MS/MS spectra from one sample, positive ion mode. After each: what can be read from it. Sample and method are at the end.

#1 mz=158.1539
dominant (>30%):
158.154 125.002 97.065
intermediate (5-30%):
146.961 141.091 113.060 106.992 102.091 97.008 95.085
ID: Best ion formula, uncertain: C9H20NO+. Much of the strong signal is not assigned to this ion. RT = 1.8 min

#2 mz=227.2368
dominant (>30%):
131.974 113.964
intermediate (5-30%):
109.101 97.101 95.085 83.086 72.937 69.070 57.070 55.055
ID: Ion C15H31O+, likely [M+H]+ of C15H30O; structure open. Much of the strong signal is not assigned to this ion. RT = 0.2 min

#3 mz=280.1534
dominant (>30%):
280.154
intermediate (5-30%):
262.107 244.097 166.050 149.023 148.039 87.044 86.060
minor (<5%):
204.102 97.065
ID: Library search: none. No formula scored well. Fragments with one fitting formula: 97.065 C6H9O+, 87.044 C4H7O2+, 86.060 C4H8NO+. RT = 0.7 min

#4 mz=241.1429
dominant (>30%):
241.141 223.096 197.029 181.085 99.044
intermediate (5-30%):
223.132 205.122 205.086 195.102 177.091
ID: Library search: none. No formula scored well. Mass differences fit H2O to 223.132, 2 H2O to 205.122, C2H6O to 195.102. Fragments with one fitting formula: 99.044 C5H7O2+. RT = 1.7 min

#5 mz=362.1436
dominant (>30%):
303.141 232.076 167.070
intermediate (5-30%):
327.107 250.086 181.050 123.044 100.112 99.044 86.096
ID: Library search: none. No formula scored well. Mass differences fit H2O + NH3 to 327.107. Fragments with one fitting formula: 123.044 C7H7O2+, 100.112 C6H14N+, 99.044 C5H7O2+, 86.096 C5H12N+. RT = 1.0 min

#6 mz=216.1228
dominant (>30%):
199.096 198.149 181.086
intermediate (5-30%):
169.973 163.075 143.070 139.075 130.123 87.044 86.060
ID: The ion is C10H18NO4+. RT = 2.1 min.
Annotated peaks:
- 199.096 = C10H15O4+ (loss of NH3)
- 181.086 = C10H13O3+ (loss of H2O + NH3)
- 163.075 = C10H11O2+ (loss of 2 H2O + NH3)
- 143.070 = C7H11O3+ (loss of C3H7NO)
- 139.075 = C8H11O2+ (loss of C2H7NO2)
- 87.044 = C4H7O2+ (loss of C6H11NO2)

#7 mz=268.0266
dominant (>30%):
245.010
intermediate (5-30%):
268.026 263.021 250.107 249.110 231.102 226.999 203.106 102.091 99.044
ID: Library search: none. No formula scored well. Fragments with one fitting formula: 99.044 C5H7O2+. RT = 1.1 min

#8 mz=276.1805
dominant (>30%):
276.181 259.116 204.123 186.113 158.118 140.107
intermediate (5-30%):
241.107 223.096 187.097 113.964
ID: Best ion formula, uncertain: C13H26NO5+. RT = 0.8 min.
Ranked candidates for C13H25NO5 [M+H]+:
- 14% CC(C)CC(NC(=O)OC(C)(C)C)C(O)CC(=O)O
- 86% none of these
Annotated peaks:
- 276.181 = precursor
- 204.123 = C9H18NO4+ (loss of C4H8O)
- 187.097 = C9H15O4+ (loss of C4H11NO)
- 186.113 = C9H16NO3+ (loss of C4H10O2)
- 158.118 = C8H16NO2+ (loss of C5H10O3)
- 140.107 = C8H14NO+ (loss of C5H12O4)

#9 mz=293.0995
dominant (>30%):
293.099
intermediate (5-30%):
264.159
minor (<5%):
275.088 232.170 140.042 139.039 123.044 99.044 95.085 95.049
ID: Best ion formula, uncertain: C13H18NaO6+. RT = 2.1 min.
Annotated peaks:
- 293.099 = precursor
- 275.088 = C13H16NaO5+ (loss of H2O)
- 139.039 = C7H7O3+ (loss of C6H11NaO3)
- 123.044 = C7H7O2+ (loss of C6H11NaO4)
- 99.044 = C5H7O2+ (loss of C8H11NaO4)
- 95.085 = C7H11+ (loss of C6H7NaO6)
- 95.049 = C6H7O+ (loss of C7H11NaO5)

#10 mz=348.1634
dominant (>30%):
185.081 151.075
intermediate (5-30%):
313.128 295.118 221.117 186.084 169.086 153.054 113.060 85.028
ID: Tentatively COc1cc(CCO)ccc1OC1OC(CO)C(O)C(O)C1O or a related isomer (C15H22O8, [M+NH4]+). RT = 0.9 min.
Annotated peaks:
- 313.128 = C15H21O7+ (loss of H2O + NH3)
- 295.118 = C15H19O6+ (loss of 2 H2O + NH3)
- 221.117 = C13H17O3+ (loss of C2H9NO5)
- 185.081 = C9H13O4+ (loss of C6H13NO4)
- 169.086 = C9H13O3+ (loss of C6H13NO5)
- 153.054 = C8H9O3+ (loss of C7H17NO5)
- 151.075 = C9H11O2+ (loss of C6H15NO6)
- 113.060 = C6H9O2+
- 85.028 = C4H5O2+

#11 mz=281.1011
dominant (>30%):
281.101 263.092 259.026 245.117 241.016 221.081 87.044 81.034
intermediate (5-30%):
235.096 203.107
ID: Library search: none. No formula scored well. Mass differences fit CH2O2 to 235.096, C2H4O2 to 221.081. Fragments with one fitting formula: 87.044 C4H7O2+, 81.034 C5H5O+. RT = 2.1 min

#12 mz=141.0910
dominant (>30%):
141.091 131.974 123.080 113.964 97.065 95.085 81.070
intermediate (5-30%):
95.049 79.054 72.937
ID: Ion C8H13O2+, likely [M+H]+ of C8H12O2; structure open. RT = 2.2 min.
Annotated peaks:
- 141.091 = precursor
- 123.080 = C8H11O+ (loss of H2O)
- 97.065 = C6H9O+ (loss of C2H4O)
- 95.085 = C7H11+ (loss of CH2O2)
- 95.049 = C6H7O+ (loss of C2H6O)
- 81.070 = C6H9+ (loss of C2H4O2)
- 79.054 = C6H7+ (loss of C2H6O2)

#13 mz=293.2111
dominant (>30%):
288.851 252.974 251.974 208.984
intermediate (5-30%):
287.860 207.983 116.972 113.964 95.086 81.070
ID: Best ion formula, uncertain: C18H29O3+. Much of the strong signal is not assigned to this ion. RT = 0.2 min

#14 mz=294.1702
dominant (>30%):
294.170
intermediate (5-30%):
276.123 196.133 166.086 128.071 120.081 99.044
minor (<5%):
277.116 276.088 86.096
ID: Best ion formula, uncertain: C16H24NO4+. RT = 0.9 min.
Annotated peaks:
- 294.170 = precursor
- 196.133 = C11H18NO2+ (loss of C5H6O2)
- 166.086 = C9H12NO2+ (loss of C7H12O2)
- 128.071 = C6H10NO2+ (loss of C10H14O2)
- 120.081 = C8H10N+ (loss of C8H14O4)
- 99.044 = C5H7O2+ (loss of C11H17NO2)
- 86.096 = C5H12N+

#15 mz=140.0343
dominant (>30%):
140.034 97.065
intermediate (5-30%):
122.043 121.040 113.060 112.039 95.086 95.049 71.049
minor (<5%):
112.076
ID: Best ion formula, uncertain: C6H6NO3+. RT = 0.4 min

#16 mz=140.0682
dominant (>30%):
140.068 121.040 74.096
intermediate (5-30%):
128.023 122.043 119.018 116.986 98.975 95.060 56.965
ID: The ion is C5H11NNaO2+. Another ion of the same compound would help confirm this. RT = 0.3 min

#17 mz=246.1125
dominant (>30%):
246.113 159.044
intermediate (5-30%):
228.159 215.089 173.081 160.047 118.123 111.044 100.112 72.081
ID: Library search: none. Formula candidates: C14H16NO3+, score 0.46. Fragments with one fitting formula: 111.044 C6H7O2+, 72.081 C4H10N+. RT = 0.6 min

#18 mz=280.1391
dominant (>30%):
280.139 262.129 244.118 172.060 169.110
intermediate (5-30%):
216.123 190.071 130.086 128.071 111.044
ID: Ion C11H22NO7+, likely [M+H]+ of C11H21NO7; structure open. RT = 0.4 min.
Ranked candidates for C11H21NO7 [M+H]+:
- 15% CC(C)C(NCC(=O)C(O)C(O)C(O)CO)C(=O)O
- 15% N-(1-deoxy-fructopyranos-1-yl)-valine betaine, CC(C)C(NCC1(O)OCC(O)C(O)C1O)C(=O)O
- 14% N-(1-Deoxy-1-fructosyl)valine, CC(C)C(NCC1(O)OC(CO)C(O)C1O)C(=O)O
- 4% Fructosyl valine, CC(C)C(NC1(CO)OC(CO)C(O)C1O)C(=O)O
- 52% none of these
Annotated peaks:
- 280.139 = precursor
- 262.129 = C11H20NO6+ (loss of H2O)
- 244.118 = C11H18NO5+ (loss of 2 H2O)
- 216.123 = C10H18NO4+ (loss of CH2O2 + H2O)
- 190.071 = C7H12NO5+ (loss of C4H10O2)
- 130.086 = C6H12NO2+ (loss of C5H10O5)
- 128.071 = C6H10NO2+ (loss of C5H12O5)
- 111.044 = C6H7O2+ (loss of C5H15NO5)

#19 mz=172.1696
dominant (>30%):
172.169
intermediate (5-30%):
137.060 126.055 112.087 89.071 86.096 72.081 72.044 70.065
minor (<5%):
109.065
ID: Ion C10H22NO+, likely [M+H]+ of C10H21NO; structure open. RT = 0.4 min

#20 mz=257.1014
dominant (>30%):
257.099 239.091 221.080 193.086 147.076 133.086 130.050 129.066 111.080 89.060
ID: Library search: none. No formula scored well. Mass differences fit H2O to 239.091, 2 H2O to 221.080, CH2O2 + H2O to 193.086. Fragments with one fitting formula: 147.076 C5H11N2O3+, 133.086 C6H13O3+, 129.066 C5H9N2O2+, 111.080 C7H11O+, 89.060 C4H9O2+. RT = 1.1 min

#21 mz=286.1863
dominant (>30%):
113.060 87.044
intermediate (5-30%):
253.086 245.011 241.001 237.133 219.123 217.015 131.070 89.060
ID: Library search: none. No formula scored well. RT = 1.2 min

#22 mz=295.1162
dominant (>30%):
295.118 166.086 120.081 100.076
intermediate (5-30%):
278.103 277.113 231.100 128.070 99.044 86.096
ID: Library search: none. No formula scored well. Mass differences fit CH2O2 + H2O to 231.100. Fragments with one fitting formula: 128.070 C6H10NO2+, 120.081 C8H10N+, 100.076 C5H10NO+, 99.044 C5H7O2+, 86.096 C5H12N+. RT = 1.0 min

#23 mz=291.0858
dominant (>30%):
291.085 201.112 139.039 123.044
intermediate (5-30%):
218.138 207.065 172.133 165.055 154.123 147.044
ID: [M+H]+ of C15H14O6, probably epicatechin, Oc1cc(O)c2c(c1)OC(c1ccc(O)c(O)c1)C(O)C2. Likely class: Flavonoids. RT = 1.9 min.
Ranked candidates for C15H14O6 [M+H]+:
- 80% epicatechin, Oc1cc(O)c2c(c1)OC(c1ccc(O)c(O)c1)C(O)C2
- 20% none of these
Annotated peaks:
- 291.085 = precursor
- 207.065 = C11H11O4+ (loss of C4H4O2)
- 165.055 = C9H9O3+ (loss of C6H6O3)
- 147.044 = C9H7O2+ (loss of C6H8O4)
- 139.039 = C7H7O3+ (loss of C8H8O3)
- 123.044 = C7H7O2+ (loss of C8H8O4)

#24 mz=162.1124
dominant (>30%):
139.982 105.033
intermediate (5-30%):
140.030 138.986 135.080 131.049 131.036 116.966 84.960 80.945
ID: Best ion formula, uncertain: C7H16NO3+. Much of the strong signal is not assigned to this ion. RT = 2.1 min

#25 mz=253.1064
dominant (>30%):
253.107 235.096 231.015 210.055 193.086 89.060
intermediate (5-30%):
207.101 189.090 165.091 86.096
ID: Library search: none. No formula scored well. Mass differences fit H2O to 235.096, CH2O2 to 207.101, C2H4O2 to 193.086, CH2O2 + H2O to 189.090. Fragments with one fitting formula: 89.060 C4H9O2+, 86.096 C5H12N+. RT = 1.4 min

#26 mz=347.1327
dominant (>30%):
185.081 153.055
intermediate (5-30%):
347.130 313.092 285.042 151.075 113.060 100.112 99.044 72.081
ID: Best ion formula, uncertain: C15H23O9+. A better scan would help confirm this. RT = 0.7 min.
Annotated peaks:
- 347.130 = precursor
- 313.092 = C14H17O8+ (loss of CH6O)
- 185.081 = C9H13O4+ (loss of C6H10O5)
- 153.055 = C8H9O3+ (loss of C7H14O6)
- 151.075 = C9H11O2+ (loss of C6H12O7)
- 113.060 = C6H9O2+
- 99.044 = C5H7O2+

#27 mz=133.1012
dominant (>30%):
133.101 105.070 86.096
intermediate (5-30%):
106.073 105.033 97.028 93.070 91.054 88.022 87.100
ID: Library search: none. No formula scored well. Mass differences fit C2H4 to 105.070. Fragments with one fitting formula: 105.070 C8H9+, 93.070 C7H9+, 91.054 C7H7+. RT = 1.5 min

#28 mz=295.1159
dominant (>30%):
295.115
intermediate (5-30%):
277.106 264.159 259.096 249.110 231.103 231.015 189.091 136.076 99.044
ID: Best ion formula, uncertain: C13H20NaO6+. Another ion of the same compound would help confirm this. RT = 1.8 min.
Annotated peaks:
- 295.115 = precursor
- 249.110 = C12H18NaO4+ (loss of CH2O2)
- 189.091 = C12H13O2+ (loss of CH7NaO4)
- 99.044 = C5H7O2+ (loss of C8H13NaO4)

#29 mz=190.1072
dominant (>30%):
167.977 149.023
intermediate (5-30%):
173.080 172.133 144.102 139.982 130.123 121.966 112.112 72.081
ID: The ion is C8H16NO4+. Much of the strong signal is not assigned to this ion. RT = 1.6 min

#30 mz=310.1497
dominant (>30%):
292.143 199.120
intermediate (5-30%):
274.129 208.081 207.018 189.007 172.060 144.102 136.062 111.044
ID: Best ion formula, uncertain: C12H24NO8+. RT = 0.4 min.
Ranked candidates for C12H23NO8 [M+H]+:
- 31% CC(C)CC(NC(=O)C(O)C(O)C(O)C(O)CO)C(=O)O
- 69% none of these
Annotated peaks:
- 274.129 = C12H20NO6+ (loss of 2 H2O)
- 208.081 = C7H14NO6+ (loss of C5H10O2)
- 144.102 = C7H14NO2+ (loss of C5H10O6)
- 111.044 = C6H7O2+ (loss of C6H17NO6)

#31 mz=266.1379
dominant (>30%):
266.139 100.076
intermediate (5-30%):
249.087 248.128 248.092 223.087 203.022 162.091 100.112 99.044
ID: Best ion formula, uncertain: C14H20NO4+. RT = 0.6 min.
Annotated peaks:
- 266.139 = precursor
- 248.128 = C14H18NO3+ (loss of H2O)
- 162.091 = C10H12NO+ (loss of C4H8O3)
- 99.044 = C5H7O2+ (loss of C9H13NO2)

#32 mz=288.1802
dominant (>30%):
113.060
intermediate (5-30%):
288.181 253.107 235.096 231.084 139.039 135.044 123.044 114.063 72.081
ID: Ion C14H26NO5+, likely [M+NH4]+ of C14H22O5; structure open. RT = 1.0 min.
Annotated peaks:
- 288.181 = precursor
- 139.039 = C7H7O3+ (loss of C7H19NO2)
- 135.044 = C8H7O2+ (loss of C6H19NO3)
- 123.044 = C7H7O2+ (loss of C7H19NO3)
- 113.060 = C6H9O2+ (loss of C8H17NO3)

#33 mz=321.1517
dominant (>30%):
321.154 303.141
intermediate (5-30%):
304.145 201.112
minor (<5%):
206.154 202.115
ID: Best ion formula, uncertain: C12H26NaO8+. RT = 1.4 min.
Annotated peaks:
- 321.154 = precursor
- 303.141 = C12H24NaO7+ (loss of H2O)
- 201.112 = C10H17O4+ (loss of C2H9NaO4)

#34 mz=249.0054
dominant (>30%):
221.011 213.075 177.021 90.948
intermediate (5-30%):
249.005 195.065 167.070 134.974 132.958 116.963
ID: Reads as iron adduct ion (FeC7H13O6+). RT = 0.9 min

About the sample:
Source given for the study: built environment
MS platform: Q Exactive
Setting: teaching building
Method: C18 positive ESI Q Exactive Plus
Material: wood surface swab
Extract: 50% ethanol
Surface location: Male Statue
Study: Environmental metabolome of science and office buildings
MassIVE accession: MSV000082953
